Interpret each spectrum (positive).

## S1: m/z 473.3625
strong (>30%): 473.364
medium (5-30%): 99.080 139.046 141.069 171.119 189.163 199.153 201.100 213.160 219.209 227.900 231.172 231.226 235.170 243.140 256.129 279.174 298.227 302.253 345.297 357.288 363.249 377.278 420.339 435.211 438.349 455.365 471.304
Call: Ion formula probably C30H49O4+. tR 287 s.

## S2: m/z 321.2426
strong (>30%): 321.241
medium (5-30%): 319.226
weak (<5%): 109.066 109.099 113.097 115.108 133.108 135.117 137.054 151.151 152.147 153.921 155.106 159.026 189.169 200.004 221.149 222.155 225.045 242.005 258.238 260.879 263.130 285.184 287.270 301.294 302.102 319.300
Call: C20H33O3+; most likely C20H32O3 as [M+H]+. No structure assigned. tR 288 s.

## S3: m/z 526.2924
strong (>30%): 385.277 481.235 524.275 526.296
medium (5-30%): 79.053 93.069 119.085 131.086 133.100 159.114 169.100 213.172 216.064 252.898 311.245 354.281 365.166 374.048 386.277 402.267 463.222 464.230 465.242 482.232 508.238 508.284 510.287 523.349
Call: Ion formula C27H45NO7P+; adduct and structure open. Likely class: Glycerophospholipids. tR 253 s.
Peak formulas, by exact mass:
  79.053 C6H7+
  119.085 C9H11+
  131.086 C10H11+
  133.100 C10H13+
  169.100 C13H13+
  216.064 C5H15NO6P+
  354.281 C24H36NO+
  463.222 C25H36O6P+ (loss of C2H9NO)
  465.242 C25H38O6P+ (loss of C2H7NO)
  481.235 C25H38O7P+ (loss of C2H7N)
  482.232 C24H37NO7P+ (loss of C3H8)
  508.284 C27H43NO6P+ (loss of H2O)
  526.296 C27H45NO7P+ precursor

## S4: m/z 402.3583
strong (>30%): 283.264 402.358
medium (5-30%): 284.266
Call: [M]+ of C23H48NO4; a weak lead is 2-hexadecanoyloxyethyl-bis(2-hydroxyethyl)-methylazanium, CCCCCCCCCCCCCCCC(=O)OCC[N+](C)(CCO)CCO or something close to it. This scan alone may not settle the call. tR 270 s.
Peak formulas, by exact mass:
  283.264 C18H35O2+
  402.358 C23H48NO4+ precursor
Chance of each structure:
  2-hexadecanoyloxyethyl-bis(2-hydroxyethyl)-methylazanium, CCCCCCCCCCCCCCCC(=O)OCC[N+](C)(CCO)CCO as [M]+ (0.64)
  2-[2-[2-(methylamino)ethoxy]ethoxy]ethyl hexadecanoate, CCCCCCCCCCCCCCCC(=O)OCCOCCOCCNC as [M+H]+ (0.03)
  something else (0.33)

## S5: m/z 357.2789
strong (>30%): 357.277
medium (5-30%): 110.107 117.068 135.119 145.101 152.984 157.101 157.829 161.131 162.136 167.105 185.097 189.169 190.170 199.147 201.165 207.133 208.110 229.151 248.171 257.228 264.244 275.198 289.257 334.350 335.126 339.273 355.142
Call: Ion formula probably C24H37O2+. tR 244 s.

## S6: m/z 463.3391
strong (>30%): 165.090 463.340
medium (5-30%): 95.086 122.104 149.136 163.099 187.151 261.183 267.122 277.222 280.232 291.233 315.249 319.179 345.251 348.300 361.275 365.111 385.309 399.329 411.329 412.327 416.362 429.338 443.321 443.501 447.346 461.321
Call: Ion formula probably C26H48NaO5+. This ion alone may not settle the call. tR 283 s.

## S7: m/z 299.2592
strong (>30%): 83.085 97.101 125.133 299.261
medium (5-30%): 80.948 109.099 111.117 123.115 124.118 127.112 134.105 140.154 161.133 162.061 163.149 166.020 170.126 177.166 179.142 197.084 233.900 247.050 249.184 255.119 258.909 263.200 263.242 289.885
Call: Formula candidates: C18H35O3+ (32% of fragment height). If C18H35O3+: peaks explained: 163.149 C12H19+, 161.133 C12H17+, 127.112 C8H15O+, 125.133 C9H17+, 111.117 C8H15+, 97.101 C7H13+, 83.085 C6H11+. tR 289 s.

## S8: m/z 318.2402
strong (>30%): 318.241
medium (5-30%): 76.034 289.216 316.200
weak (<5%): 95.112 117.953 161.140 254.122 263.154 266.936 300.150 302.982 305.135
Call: Ion formula probably C18H33NNaO2+. This ion alone may not settle the call. tR 265 s.

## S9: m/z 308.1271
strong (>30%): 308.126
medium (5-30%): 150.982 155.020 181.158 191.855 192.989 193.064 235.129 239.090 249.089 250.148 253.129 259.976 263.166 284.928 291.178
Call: Ion formula C17H19NNaO3+; adduct and structure open. This ion alone may not settle the call. tR 236 s.

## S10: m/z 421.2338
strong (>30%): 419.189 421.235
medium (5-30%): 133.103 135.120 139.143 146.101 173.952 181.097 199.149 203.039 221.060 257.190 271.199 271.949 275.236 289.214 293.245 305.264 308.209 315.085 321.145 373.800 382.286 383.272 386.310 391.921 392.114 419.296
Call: Ion formula probably C18H39NaO7P+. tR 275 s.

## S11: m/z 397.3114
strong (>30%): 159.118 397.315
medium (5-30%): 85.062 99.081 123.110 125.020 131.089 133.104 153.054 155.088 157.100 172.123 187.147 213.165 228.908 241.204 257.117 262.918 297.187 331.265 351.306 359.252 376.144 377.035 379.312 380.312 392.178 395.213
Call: Precursor loses CH2O2 to 351.306. Fragments with one fitting formula: 99.081 C6H11O+. tR 257 s.

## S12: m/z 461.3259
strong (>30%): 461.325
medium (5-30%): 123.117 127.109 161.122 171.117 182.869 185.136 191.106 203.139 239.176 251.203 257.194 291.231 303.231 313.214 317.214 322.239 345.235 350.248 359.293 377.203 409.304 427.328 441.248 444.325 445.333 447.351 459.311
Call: Ion formula probably C28H45O5+. tR 290 s.

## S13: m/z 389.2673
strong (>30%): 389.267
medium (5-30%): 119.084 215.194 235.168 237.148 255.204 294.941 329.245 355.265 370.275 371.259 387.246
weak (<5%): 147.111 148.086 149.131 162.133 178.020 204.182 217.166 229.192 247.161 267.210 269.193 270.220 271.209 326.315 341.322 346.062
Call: Precursor loses C2H4O2 to 329.245. Fragments with one fitting formula: 148.086 C8H10N3+. tR 287 s.

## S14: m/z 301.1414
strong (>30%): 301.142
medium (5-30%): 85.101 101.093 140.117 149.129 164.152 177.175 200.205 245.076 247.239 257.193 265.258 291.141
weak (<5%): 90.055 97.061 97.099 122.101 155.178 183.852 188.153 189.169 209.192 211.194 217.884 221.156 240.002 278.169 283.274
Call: Ion formula probably C16H22NaO4+. tR 281 s.

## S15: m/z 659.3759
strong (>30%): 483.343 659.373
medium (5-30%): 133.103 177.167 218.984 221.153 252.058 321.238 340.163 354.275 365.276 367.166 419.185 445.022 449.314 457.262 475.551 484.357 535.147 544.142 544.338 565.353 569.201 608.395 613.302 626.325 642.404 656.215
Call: Ion formula probably C35H56NaO10+. This scan alone may not settle the call. tR 284 s.
Peak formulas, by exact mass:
  221.153 C14H21O2+
  483.343 C29H48NaO4+
  484.357 C31H48O4+•
  565.353 C35H49O6+ (loss of H7NaO4)
  608.395 C34H56O9+•
  659.373 C35H56NaO10+ precursor

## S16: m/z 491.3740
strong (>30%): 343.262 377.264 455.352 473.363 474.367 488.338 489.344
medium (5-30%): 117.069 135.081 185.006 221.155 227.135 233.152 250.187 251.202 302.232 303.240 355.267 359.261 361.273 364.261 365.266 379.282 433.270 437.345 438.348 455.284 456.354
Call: Ion formula C30H51O5+; adduct and structure open. tR 287 s.

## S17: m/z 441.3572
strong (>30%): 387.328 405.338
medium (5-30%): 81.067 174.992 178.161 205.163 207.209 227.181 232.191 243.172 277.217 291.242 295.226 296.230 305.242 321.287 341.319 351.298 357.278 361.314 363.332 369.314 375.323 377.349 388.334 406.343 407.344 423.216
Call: Ion formula probably C26H49O5+. tR 283 s.
Peak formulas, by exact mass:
  295.226 C18H31O3+
  341.319 C25H41+
  357.278 C24H37O2+ (loss of C2H12O3)
  369.314 C26H41O+ (loss of H8O4)
  387.328 C26H43O2+ (loss of 3 H2O)
  388.334 C26H44O2+•
  405.338 C26H45O3+ (loss of 2 H2O)

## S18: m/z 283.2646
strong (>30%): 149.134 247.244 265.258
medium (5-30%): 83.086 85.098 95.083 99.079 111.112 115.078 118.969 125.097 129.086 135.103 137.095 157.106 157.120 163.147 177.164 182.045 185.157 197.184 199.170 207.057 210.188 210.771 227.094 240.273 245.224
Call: Ion formula C18H35O2+; adduct and structure open. Much of the strong signal is not assigned to this ion. tR 283 s.

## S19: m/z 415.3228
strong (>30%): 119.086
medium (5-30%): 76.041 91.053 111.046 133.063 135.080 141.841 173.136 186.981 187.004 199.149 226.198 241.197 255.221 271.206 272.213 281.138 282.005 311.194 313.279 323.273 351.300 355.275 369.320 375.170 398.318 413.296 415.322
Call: Ion formula probably C27H43O3+. tR 243 s.
Peak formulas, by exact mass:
  119.086 C9H11+
  135.080 C9H11O+
  199.149 C15H19+
  271.206 C19H27O+
  272.213 C19H28O+•
  323.273 C24H35+ (loss of C3H8O3)
  415.322 C27H43O3+ precursor

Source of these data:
Organism or sample type: Homo sapiens
Instrument: maXis
Study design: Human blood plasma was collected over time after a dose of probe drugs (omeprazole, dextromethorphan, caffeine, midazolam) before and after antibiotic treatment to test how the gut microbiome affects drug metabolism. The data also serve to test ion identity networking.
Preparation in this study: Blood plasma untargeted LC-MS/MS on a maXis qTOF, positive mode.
Clinical group: after antibiotics
Material: blood plasma
Time: 360 min after dosing
Treatment: probe drugs (omeprazole, dextromethorphan, caffeine, midazolam)
Method: LC-MS/MS positive mode maXis
Title: INN - Drug Metabolism Blood
Keywords: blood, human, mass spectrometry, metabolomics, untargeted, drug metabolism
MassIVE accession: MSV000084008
